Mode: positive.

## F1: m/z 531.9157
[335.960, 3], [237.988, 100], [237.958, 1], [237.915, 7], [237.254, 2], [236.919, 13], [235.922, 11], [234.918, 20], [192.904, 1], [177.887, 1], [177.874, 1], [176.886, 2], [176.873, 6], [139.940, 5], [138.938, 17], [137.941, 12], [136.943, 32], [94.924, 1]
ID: Reads as inorganic or metal-containing ion. The spectrum may be mixed. It comes off at 4.8 min.

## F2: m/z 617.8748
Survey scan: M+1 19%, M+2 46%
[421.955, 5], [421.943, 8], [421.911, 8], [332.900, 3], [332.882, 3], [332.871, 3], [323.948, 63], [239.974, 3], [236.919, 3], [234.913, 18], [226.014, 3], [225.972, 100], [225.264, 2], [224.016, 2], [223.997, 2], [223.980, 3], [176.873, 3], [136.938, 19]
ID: Reads as inorganic or metal-containing ion. This scan alone may not settle the call. It comes off at 4.8 min.

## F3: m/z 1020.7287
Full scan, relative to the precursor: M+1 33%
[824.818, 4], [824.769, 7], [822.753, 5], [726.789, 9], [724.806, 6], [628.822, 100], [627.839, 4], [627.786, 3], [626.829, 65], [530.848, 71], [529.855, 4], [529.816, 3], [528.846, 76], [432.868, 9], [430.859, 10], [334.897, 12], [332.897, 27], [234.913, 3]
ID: Reads as salt cluster ion (C11H6O20F15P2Na6K2+). It comes off at 4.8 min.

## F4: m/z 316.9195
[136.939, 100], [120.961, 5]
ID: Reads as salt cluster ion (C4H9O8PNaK2+). It comes off at 4.8 min.

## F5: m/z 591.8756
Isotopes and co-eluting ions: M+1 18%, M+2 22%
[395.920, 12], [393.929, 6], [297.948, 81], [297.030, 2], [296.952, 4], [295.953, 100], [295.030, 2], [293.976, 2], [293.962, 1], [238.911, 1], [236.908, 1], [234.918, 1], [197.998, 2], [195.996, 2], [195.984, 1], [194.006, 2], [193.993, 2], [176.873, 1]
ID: Reads as inorganic or metal-containing ion. It comes off at 4.9 min.

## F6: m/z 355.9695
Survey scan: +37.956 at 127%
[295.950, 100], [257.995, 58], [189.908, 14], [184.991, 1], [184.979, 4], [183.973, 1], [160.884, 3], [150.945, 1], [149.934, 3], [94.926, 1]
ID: Reads as inorganic or metal-containing ion. This scan alone may not settle the call. It comes off at 4.9 min.

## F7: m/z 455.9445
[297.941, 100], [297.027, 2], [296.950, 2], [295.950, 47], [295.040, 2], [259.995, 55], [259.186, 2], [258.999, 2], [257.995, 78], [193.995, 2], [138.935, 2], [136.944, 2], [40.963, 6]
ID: Reads as inorganic or metal-containing ion. This scan alone may not settle the call. It comes off at 4.9 min.

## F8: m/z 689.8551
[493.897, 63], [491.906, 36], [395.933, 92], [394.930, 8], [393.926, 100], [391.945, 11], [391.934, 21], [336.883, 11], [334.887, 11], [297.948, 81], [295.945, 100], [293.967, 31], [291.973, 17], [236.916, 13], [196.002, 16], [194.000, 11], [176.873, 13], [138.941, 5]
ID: Reads as inorganic or metal-containing ion. This scan alone may not settle the call. It comes off at 4.9 min.

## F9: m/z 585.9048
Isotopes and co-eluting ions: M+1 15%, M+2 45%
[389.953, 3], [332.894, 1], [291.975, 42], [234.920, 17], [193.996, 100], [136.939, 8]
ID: Reads as inorganic or metal-containing ion. It comes off at 4.9 min.

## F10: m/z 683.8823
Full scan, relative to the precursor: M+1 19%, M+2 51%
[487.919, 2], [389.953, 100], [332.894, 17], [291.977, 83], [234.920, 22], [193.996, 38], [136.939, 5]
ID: Reads as inorganic or metal-containing ion. It comes off at 4.9 min.

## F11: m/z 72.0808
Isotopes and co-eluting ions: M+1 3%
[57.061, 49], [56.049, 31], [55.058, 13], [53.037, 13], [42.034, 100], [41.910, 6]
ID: Best ion formula, uncertain: C4H10N+. The call may need more than this one scan. It comes off at 4.9 min.
Peaks:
  42.034 C2H4N+ (C2H6 lost)
  56.049 C3H6N+ (CH4 lost)

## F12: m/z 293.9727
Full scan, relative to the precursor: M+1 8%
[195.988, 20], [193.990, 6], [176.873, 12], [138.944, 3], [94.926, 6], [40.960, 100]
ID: Reads as inorganic or metal-containing ion. It comes off at 4.9 min.

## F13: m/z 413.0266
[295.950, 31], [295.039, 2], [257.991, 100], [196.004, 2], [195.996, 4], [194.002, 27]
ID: Tentative formulas, best first: C10H15N4O10P2+, score 0.15. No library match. It comes off at 4.9 min.

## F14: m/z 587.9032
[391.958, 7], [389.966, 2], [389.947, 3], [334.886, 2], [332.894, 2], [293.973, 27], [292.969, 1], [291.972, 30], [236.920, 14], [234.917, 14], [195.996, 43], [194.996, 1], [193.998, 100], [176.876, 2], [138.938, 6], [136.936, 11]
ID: Reads as inorganic or metal-containing ion. It comes off at 4.9 min.

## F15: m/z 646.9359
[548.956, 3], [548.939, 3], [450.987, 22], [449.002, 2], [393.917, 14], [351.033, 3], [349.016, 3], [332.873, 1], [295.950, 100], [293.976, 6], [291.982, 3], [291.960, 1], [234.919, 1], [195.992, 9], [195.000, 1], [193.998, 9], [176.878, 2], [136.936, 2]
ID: Reads as inorganic or metal-containing ion. This scan alone may not settle the call. It comes off at 4.9 min.

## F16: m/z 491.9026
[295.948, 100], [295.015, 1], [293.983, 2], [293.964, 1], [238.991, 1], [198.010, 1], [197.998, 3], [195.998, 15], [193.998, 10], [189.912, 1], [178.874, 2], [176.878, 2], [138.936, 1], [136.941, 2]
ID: Reads as inorganic or metal-containing ion. It comes off at 4.9 min.

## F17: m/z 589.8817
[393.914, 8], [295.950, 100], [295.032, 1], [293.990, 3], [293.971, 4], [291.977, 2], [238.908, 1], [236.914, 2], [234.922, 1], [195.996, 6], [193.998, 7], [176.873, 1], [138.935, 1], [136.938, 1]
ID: Reads as inorganic or metal-containing ion. It comes off at 4.9 min.

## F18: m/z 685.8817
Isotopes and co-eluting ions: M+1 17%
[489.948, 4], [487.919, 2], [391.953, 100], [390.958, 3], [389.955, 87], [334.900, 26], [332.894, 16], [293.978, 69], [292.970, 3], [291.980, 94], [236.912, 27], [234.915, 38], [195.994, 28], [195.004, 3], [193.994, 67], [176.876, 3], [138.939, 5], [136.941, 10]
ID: Reads as inorganic or metal-containing ion. It comes off at 4.9 min.

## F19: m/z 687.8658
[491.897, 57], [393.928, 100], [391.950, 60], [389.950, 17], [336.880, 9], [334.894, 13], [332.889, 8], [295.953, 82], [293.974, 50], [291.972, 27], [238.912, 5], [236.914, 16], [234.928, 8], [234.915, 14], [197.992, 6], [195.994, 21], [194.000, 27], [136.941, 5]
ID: Reads as inorganic or metal-containing ion. It comes off at 4.9 min.

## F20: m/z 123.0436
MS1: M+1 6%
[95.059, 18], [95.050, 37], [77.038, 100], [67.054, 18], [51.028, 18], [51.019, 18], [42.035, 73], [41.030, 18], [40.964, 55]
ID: The ion is C7H7O2+. May be an in-source fragment. Much of the strong signal is not assigned to this ion. It comes off at 4.9 min.

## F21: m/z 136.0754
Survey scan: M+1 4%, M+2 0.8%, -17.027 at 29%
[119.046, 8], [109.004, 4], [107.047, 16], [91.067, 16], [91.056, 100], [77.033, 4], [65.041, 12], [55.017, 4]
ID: The ion is C8H10NO+. May be an in-source fragment. Much of the strong signal is not assigned to this ion. It comes off at 4.9 min.

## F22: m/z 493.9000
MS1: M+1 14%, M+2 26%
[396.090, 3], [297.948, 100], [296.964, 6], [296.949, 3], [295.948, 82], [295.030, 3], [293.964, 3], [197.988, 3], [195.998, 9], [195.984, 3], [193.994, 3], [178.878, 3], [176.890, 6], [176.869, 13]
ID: Reads as inorganic or metal-containing ion. It comes off at 4.9 min.

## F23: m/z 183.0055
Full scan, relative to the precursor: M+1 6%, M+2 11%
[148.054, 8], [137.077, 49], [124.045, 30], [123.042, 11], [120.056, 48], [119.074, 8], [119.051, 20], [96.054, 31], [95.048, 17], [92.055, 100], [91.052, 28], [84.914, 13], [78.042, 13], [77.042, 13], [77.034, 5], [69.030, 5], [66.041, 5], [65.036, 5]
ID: Best ion formula, uncertain: C6H8KO4+. This ion alone may not settle the call. Much of the strong signal is not assigned to this ion. It comes off at 4.9 min.

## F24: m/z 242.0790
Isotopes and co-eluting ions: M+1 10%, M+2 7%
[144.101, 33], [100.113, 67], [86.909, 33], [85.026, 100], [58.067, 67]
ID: The ion is C9H17KNO4+. This ion alone may not settle the call. It comes off at 4.9 min.

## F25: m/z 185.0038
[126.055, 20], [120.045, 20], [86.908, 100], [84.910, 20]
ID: Reads as inorganic or metal-containing ion. It comes off at 4.9 min.

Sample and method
Source: Homo sapiens
Mass spectrometer: ABI Sciex 6600 TripleTOF
Strain: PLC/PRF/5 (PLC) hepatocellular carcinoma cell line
Genotype: wild type
Material: Cultured cells
Sample: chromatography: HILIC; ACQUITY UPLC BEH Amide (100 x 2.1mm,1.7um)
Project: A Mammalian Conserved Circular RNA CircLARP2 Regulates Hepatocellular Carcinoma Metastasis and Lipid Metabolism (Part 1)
